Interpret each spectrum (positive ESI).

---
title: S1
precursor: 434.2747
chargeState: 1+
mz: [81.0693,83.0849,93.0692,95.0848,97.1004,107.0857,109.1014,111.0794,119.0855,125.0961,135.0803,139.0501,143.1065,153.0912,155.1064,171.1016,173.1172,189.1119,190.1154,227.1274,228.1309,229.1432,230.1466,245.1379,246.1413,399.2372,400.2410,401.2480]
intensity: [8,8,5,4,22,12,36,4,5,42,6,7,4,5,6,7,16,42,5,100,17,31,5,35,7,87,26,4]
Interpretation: Fragments: 399.2372 C21H35O7+, 227.1274 C12H19O4+, 189.1119 C9H17O4+. C21H40NO8+; most likely C21H36O8 as [M+NH4]+. No structure assigned. Retention time: 266 s.

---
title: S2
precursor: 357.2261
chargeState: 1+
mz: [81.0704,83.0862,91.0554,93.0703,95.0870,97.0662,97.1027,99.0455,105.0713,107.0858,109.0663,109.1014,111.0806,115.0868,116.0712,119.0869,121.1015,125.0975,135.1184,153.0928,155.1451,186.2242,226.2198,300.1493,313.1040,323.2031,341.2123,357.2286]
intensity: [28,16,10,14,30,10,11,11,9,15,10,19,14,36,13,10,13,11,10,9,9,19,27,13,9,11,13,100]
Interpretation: Ion formula probably C19H33O6+. Another ion of the same compound would help confirm this. Retention time: 266 s.

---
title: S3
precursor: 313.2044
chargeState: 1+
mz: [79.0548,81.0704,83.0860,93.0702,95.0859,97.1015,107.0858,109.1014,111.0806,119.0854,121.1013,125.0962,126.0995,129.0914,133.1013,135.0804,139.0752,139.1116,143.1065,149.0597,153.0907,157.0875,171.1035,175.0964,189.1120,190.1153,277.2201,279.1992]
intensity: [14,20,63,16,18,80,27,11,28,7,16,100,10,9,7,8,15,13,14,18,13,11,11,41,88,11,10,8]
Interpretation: By mass alone: 125.0962 C8H13O+, 97.1015 C7H13+, 83.0860 C6H11+. Retention time: 267 s.

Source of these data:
Source given for the study: environmental samples
Instrument: Q Exactive
Study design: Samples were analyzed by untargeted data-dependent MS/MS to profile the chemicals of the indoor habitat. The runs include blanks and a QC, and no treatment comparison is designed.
Material: surface swab
Extract: 50% ethanol swab
Setting: roommates apartment
Data set: MS Human Habitat Group 4
